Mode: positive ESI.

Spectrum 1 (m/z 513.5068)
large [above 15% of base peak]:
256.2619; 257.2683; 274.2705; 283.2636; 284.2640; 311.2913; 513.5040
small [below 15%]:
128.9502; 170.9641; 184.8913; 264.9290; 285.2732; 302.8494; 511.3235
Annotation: Ion formula C32H66NO3+; adduct and structure open. The selected precursor is its M+1 isotope peak. RT = 6.8 min

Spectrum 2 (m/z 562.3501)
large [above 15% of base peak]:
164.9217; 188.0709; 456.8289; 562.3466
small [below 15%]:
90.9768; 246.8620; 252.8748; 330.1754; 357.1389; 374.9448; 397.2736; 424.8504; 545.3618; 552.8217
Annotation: Ion formula C33H49NNaO5+; adduct and structure open. A better scan would help confirm this. RT = 6.2 min

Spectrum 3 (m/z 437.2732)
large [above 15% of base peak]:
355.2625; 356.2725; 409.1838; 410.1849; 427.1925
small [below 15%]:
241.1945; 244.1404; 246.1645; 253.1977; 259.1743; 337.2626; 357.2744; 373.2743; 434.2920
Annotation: Ion formula probably C25H41O4S+. A better scan would help confirm this. RT = 4.9 min

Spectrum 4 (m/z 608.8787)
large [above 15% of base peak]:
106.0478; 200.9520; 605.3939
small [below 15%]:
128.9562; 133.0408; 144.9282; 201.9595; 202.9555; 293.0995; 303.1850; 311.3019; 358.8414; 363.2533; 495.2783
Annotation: Reads as inorganic or metal-containing ion. RT = 6.5 min

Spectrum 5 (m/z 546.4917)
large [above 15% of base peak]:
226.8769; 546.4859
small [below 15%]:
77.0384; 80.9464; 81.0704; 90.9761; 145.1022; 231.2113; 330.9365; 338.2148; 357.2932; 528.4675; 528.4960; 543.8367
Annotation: Ion formula probably C35H64NO3+. A better scan would help confirm this. RT = 6.6 min

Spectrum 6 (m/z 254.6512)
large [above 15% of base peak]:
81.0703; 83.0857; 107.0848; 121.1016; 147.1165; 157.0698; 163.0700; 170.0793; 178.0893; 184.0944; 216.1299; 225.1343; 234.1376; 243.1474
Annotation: Formula: undetermined. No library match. RT = 5.9 min

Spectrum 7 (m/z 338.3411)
large [above 15% of base peak]:
83.0850 [C6H11+]; 85.1010 [C6H13+]; 93.0702 [C7H9+]; 95.0856 [C7H11+]; 97.0653 [C6H9O+]; 97.1009 [C7H13+]; 100.0746 [C5H10NO+]; 107.0851 [C8H11+]; 111.0799 [C7H11O+]; 114.0899; 121.1004 [C9H13+]; 125.1315 [C9H17+]; 135.1160 [C10H15+]; 338.3422 [C22H44NO+ precursor]
Annotation: C22H44NO+; most likely C22H43NO as [M+H]+. No structure assigned. RT = 6.4 min

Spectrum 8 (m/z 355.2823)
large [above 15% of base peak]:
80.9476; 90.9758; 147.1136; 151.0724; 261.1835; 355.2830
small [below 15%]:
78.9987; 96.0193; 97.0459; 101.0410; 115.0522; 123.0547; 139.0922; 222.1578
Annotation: Ion formula probably C21H39O4+. A better scan would help confirm this. Much of the strong signal is not assigned to this ion. RT = 6.7 min

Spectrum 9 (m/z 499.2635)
large [above 15% of base peak]:
453.2604 [C26H38NaO5+]; 454.2610
small [below 15%]:
355.2638 [C24H35O2+]; 402.2154; 409.1842; 425.2277; 435.2365; 436.2507; 447.2319 [C23H36NaO7+]; 455.2674; 456.2455; 465.2449; 471.2677 [C26H40NaO6+]; 471.3099
Annotation: Ion formula probably C27H40NaO7+. A better scan would help confirm this. RT = 4.9 min

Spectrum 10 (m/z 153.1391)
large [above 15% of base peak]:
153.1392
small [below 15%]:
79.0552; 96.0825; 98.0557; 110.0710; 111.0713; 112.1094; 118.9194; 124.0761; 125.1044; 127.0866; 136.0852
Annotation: Ion formula probably C9H17N2+. RT = 5.4 min

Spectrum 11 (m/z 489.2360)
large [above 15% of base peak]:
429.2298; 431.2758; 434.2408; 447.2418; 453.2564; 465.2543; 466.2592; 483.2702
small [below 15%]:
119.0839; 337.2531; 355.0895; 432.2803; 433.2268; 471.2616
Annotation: Losses from the precursor: HCl to 453.2564. Formula: undetermined. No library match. RT = 4.9 min

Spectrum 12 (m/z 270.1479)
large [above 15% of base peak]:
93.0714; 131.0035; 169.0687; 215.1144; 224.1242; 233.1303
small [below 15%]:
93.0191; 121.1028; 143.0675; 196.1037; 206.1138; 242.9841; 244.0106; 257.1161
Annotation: Ion formula probably C17H20NO2+. A better scan would help confirm this. Much of the strong signal is not assigned to this ion. RT = 4.9 min

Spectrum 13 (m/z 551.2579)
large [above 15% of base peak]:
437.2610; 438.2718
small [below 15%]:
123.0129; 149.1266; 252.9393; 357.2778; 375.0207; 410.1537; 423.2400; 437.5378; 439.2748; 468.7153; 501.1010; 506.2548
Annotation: Ion formula probably C30H40NaO8+. A better scan would help confirm this. Much of the strong signal is not assigned to this ion. RT = 6.0 min

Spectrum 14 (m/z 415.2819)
large [above 15% of base peak]:
415.2814 [C24H40NaO4+ precursor]
small [below 15%]:
107.0850 [C8H11+]; 133.0634; 147.1196; 173.1307; 175.1483 [C13H19+]; 187.1434; 189.1630 [C14H21+]; 235.1713; 247.1662 [C14H24NaO2+]; 357.2799 [C24H37O2+]; 358.2788; 395.2291; 413.2430
Annotation: Tentatively Deoxycholic acid, CC(CCC(=O)O)C1CCC2C3CCC4CC(O)CCC4(C)C3CC(O)C12C or a related isomer (C24H40O4, [M+Na]+). Likely class: Steroids and steroid derivatives. RT = 5.8 min.
Chance of each structure for C24H40O4 [M+Na]+: Deoxycholic acid, CC(CCC(=O)O)C1CCC2C3CCC4CC(O)CCC4(C)C3CC(O)C12C (0.10) | 1beta,3alpha-Dihydroxy-5beta-cholan-24-oic Acid, CC(CCC(=O)O)C1CCC2C3CCC4CC(O)CC(O)C4(C)C3CCC12C (0.09) | Hyodeoxycholic acid, CC(CCC(=O)O)C1CCC2C3CC(O)C4CC(O)CCC4(C)C3CCC12C (0.08) | ChenoDeoxyCholic acid, CC(CCC(=O)O)C1CCC2C3C(O)CC4CC(O)CCC4(C)C3CCC12C (0.04) | not listed (0.69)

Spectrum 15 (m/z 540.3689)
large [above 15% of base peak]:
120.0793; 166.0862 [C9H12NO2+]; 200.9507; 215.1835; 321.2572 [C24H33+]; 339.2701; 504.3471 [C33H46NO3+]; 505.3470
small [below 15%]:
147.1120; 211.1552; 257.1987; 262.1460; 322.2646 [C24H34+•]; 340.2699
Annotation: Tentatively Phenylalanine conjugated chenodeoxycholic acid, CC(CCC(=O)NC(Cc1ccccc1)C(=O)O)C1CCC2C3C(O)CC4CC(O)CCC4(C)C3CCC12C or a related isomer (C33H49NO5, [M+H]+). A better scan would help confirm this. RT = 6.2 min.
Chance of each structure for C33H49NO5 [M+H]+: Phenylalanine conjugated chenodeoxycholic acid, CC(CCC(=O)NC(Cc1ccccc1)C(=O)O)C1CCC2C3C(O)CC4CC(O)CCC4(C)C3CCC12C (0.13) | Phe-DCA, CC(CCC(=O)NC(Cc1ccccc1)C(=O)O)C1CCC2C3CCC4CC(O)CCC4(C)C3CC(O)C12C (0.10) | not listed (0.77)

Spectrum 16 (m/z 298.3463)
large [above 15% of base peak]:
186.2200 [C12H28N+]; 298.3463 [C20H44N+ precursor]
small [below 15%]:
81.0676; 83.0834; 119.0908; 124.0552; 136.0112; 184.0885; 187.2269; 229.9632; 232.9500; 235.9705; 255.1575; 283.2421
Annotation: Ion formula probably C20H44N+. Likely class: Organonitrogen compounds. RT = 5.8 min

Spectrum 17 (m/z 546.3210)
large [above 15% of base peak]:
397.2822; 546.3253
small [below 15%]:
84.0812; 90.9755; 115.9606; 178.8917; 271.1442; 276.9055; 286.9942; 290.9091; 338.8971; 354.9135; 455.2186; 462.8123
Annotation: Fragments with one fitting formula: 84.0812 C5H10N+. Formula: undetermined. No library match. RT = 5.8 min

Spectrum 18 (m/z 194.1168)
large [above 15% of base peak]:
107.0500; 135.0431 [C8H7O2+]
small [below 15%]:
80.9917; 84.0809 [C5H10N+]; 92.9004; 99.0169; 100.9898; 108.0525; 119.9601; 136.0466; 144.8684; 146.0603 [C9H8NO+]; 151.1241; 194.1200
Annotation: Ion formula probably C11H16NO2+. A better scan would help confirm this. RT = 4.9 min.
Chance of each structure for C11H16NO2 [M]+: (4-carboxyphenyl)methyl-trimethylazanium, C[N+](C)(C)Cc1ccc(C(=O)O)cc1 (0.10) | not listed (0.90)

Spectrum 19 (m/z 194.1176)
large [above 15% of base peak]:
107.0491 [C7H7O+]; 135.0433 [C8H7O2+]; 136.0465; 194.1188 [C11H16NO2+ precursor]
small [below 15%]:
77.0377 [C6H5+]; 102.9640; 105.0439; 116.9307; 139.0262; 140.9509; 148.0989; 153.1044; 167.0706; 170.9058
Annotation: Ion formula C11H16NO2+; adduct and structure open. A better scan would help confirm this. RT = 5.6 min

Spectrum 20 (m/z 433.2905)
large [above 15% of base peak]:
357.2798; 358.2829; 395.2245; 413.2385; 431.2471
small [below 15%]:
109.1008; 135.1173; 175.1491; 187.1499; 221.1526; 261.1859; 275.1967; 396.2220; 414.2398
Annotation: Ion formula probably C24H42NaO5+. Another ion of the same compound would help confirm this. Much of the strong signal is not assigned to this ion. RT = 5.9 min

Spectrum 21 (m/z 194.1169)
large [above 15% of base peak]:
107.0491 [C7H7O+]; 135.0443 [C8H7O2+]
small [below 15%]:
79.0554; 81.0688 [C6H9+]; 95.0504; 119.9575; 125.0795; 133.0271; 135.0000; 136.0447; 149.1059; 153.0265; 161.9583; 192.0965
Annotation: Ion formula C11H16NO2+; adduct and structure open. A better scan would help confirm this. RT = 6.0 min.
Chance of each structure: (4-carboxyphenyl)methyl-trimethylazanium, C[N+](C)(C)Cc1ccc(C(=O)O)cc1 as [M]+ (0.11) | 2-phenyl-2-(trimethylazaniumyl)acetate, C[N+](C)(C)C(C(=O)[O-])c1ccccc1 as [M+H]+ (0.03) | C[N+](C)(C)CC(=O)c1ccc(O)cc1 as [M]+ (in silico) (0.03) | not listed (0.83)

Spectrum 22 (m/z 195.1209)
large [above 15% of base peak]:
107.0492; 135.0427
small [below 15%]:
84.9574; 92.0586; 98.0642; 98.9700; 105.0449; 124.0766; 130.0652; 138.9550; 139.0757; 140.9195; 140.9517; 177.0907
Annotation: Ion formula C11H16NO2+; adduct and structure open. The selected precursor is its M+1 isotope peak. RT = 5.2 min

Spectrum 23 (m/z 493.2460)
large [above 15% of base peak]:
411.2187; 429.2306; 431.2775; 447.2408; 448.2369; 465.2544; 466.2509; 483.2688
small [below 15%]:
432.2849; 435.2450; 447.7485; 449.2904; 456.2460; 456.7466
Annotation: Ion formula probably C27H33N4O5+. A better scan would help confirm this. RT = 4.9 min

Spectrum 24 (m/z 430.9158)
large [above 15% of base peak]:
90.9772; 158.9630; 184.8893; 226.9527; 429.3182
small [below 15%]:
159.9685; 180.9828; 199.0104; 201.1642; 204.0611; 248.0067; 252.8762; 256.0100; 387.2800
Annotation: Reads as inorganic or metal-containing ion. RT = 6.8 min

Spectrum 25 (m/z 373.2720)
large [above 15% of base peak]:
93.0700 [C7H9+]; 133.1031; 173.1304; 245.1523 [C16H21O2+]; 247.1701 [C16H23O2+]; 261.1852 [C17H25O2+]; 273.1845 [C18H25O2+]; 355.2623 [C24H35O2+]; 356.2697 [C24H36O2+•]
small [below 15%]:
121.1001 [C9H13+]; 145.0952; 171.1198; 255.2066; 260.1692
Annotation: Ion formula C24H37O3+; adduct and structure open. A better scan would help confirm this. RT = 5.6 min

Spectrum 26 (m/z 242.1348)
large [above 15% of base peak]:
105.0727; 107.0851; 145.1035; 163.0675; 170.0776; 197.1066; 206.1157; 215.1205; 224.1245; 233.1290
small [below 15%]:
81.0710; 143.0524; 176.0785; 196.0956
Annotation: Losses from the precursor: H2O to 224.1245. Formula: undetermined. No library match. RT = 4.9 min

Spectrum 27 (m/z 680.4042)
large [above 15% of base peak]:
355.2635 [C24H35O2+]; 356.2660; 373.2738 [C24H37O3+]; 465.2527
small [below 15%]:
374.2792; 410.2592; 428.2734; 431.2804 [C26H39O5+]; 447.2327; 467.2529; 483.2647; 623.3984; 632.4179; 632.9159
Annotation: Ion formula probably C36H58NO11+. A better scan would help confirm this. RT = 4.9 min

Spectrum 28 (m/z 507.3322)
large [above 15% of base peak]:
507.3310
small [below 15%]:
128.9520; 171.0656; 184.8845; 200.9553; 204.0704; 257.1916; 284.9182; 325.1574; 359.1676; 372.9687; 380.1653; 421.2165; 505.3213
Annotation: Ion formula probably C29H47O7+. A better scan would help confirm this. RT = 6.6 min

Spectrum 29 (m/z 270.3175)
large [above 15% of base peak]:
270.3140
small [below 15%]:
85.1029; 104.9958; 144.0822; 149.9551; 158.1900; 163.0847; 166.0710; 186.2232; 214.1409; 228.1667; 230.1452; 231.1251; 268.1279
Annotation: Ion formula C18H40N+; adduct and structure open. A better scan would help confirm this. RT = 6.8 min

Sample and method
Source: Fusobacterium nucleatum
Mass spectrometer: maXis
Study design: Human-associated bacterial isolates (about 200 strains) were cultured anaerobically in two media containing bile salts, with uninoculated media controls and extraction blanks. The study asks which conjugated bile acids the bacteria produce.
Strain: Fusobacterium nucleatum CTI_03
Material: bacterial culture
Time: 72 h anaerobic incubation
Medium: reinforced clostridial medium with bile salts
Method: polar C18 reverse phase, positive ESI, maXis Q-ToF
Extract: methanol
Project: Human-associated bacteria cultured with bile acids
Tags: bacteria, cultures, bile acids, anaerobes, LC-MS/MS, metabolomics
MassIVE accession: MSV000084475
